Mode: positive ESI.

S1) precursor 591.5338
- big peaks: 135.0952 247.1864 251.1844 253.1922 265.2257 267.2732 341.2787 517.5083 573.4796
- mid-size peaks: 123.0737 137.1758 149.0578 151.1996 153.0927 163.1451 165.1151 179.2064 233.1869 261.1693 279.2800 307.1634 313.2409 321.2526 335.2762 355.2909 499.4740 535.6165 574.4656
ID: The ion is C38H71O4+. This scan alone may not settle the call. RT 21.6 min.

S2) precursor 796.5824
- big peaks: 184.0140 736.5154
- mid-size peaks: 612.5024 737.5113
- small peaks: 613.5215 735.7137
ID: Tentative composition C45H83NO8P+. This scan alone may not settle the call. RT 19.5 min.
Annotated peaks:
- m/z 737.5113 C42H74O8P+ (C3H9N lost)

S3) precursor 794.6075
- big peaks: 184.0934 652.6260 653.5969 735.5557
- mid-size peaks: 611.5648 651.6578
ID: Tentative composition C46H85NO7P+. This scan alone may not settle the call. RT 19.9 min.
Annotated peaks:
- m/z 652.6260 C41H82NO4+
- m/z 653.5969 C41H82O3P+
- m/z 735.5557 C43H78NO6P+•

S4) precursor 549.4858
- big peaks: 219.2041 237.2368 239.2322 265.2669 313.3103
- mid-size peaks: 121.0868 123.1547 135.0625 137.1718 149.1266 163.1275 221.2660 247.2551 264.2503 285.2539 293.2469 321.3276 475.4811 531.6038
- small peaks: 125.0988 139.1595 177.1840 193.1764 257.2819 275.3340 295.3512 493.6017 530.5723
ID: The ion is C35H65O4+. This scan alone may not settle the call. RT 22.0 min.

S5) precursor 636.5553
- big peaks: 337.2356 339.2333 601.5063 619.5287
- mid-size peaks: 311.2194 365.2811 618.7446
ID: Tentative composition C39H74NO5+. This scan alone may not settle the call. RT 22.4 min.

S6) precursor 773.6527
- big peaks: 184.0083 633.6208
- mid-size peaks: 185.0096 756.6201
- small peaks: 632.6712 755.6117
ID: Tentative composition C44H90N2O6P+. This scan alone may not settle the call. RT 22.6 min.

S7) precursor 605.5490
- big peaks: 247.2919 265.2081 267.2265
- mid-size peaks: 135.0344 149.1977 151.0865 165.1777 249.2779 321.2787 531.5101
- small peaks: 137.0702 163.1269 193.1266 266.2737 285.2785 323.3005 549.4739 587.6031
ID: Tentative composition C39H73O4+. This scan alone may not settle the call. RT 22.3 min.

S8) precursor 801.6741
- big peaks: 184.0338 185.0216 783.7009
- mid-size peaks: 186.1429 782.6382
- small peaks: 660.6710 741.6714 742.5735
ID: Tentative composition C46H92N2O6P+. The selected precursor is its M+2 isotope peak. RT 22.6 min.

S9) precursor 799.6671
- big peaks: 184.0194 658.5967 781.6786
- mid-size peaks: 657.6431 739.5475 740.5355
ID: The ion is C46H92N2O6P+. This scan alone may not settle the call. RT 22.5 min.

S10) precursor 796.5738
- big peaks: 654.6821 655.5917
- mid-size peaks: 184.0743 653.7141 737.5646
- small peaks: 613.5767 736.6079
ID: The ion is C45H81NO8P+. Likely class: Glycerophospholipids. The selected precursor is its M+2 isotope peak. RT 21.6 min.

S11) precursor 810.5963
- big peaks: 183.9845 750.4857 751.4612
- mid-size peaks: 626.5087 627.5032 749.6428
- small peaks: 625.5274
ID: Tentative composition C46H85NO8P+. This scan alone may not settle the call. Some main peaks are unassigned, so the spectrum may be mixed. RT 20.4 min.

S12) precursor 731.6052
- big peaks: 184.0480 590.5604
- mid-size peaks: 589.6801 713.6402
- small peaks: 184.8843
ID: Tentative composition C41H84N2O6P+. RT 20.4 min.

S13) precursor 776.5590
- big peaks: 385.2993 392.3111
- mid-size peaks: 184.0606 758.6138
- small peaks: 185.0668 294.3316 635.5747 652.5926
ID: The ion is C45H79NO7P+. This scan alone may not settle the call. RT 21.4 min.

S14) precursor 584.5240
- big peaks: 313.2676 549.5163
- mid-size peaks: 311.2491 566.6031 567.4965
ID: The ion is C35H70NO5+. This scan alone may not settle the call. Some main peaks are unassigned, so the spectrum may be mixed. RT 22.2 min.

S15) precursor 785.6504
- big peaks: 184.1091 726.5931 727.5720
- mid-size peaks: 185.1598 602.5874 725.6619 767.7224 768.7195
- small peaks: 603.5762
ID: Tentative composition C45H90N2O6P+. This scan alone may not settle the call. RT 21.9 min.
Annotated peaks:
- m/z 184.1091 C6H19NO3P+
- m/z 602.5874 C40H76NO2+
- m/z 727.5720 C41H80N2O6P+ (C4H10 lost)

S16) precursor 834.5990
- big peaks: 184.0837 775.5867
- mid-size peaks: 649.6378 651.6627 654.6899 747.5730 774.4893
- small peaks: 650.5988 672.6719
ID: Tentative composition C48H85NO8P+. This scan alone may not settle the call. Some main peaks are unassigned, so the spectrum may be mixed. RT 19.8 min.

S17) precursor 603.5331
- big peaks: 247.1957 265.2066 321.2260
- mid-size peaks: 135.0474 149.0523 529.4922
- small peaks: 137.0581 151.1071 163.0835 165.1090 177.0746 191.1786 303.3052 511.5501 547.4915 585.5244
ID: Tentative composition C39H71O4+. Some main peaks are unassigned, so the spectrum may be mixed. RT 20.8 min.

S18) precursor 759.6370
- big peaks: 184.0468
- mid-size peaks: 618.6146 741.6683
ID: Tentative composition C43H88N2O6P+. This scan alone may not settle the call. RT 22.1 min.

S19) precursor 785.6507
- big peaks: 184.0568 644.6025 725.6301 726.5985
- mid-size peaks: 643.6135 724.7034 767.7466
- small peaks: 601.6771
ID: Likely the lipid SM 40:2;O2 (C45H89N2O6P, [M+H]+). RT 22.5 min.
Annotated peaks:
- m/z 725.6301 C43H86N2O4P+ (C2H4O2 lost)

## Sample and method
Species: Homo sapiens
MS platform: LTQ Orbitrap Velos
Method: positive ion mode lipidomics, LC-MS/MS
Time: 48 h post infection
Material: cultured cells (lipid extract)
Treatment: Zika virus infection
Strain: Huh7 cell line
Study: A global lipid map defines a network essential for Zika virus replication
Keywords: lipidomics, Zika virus
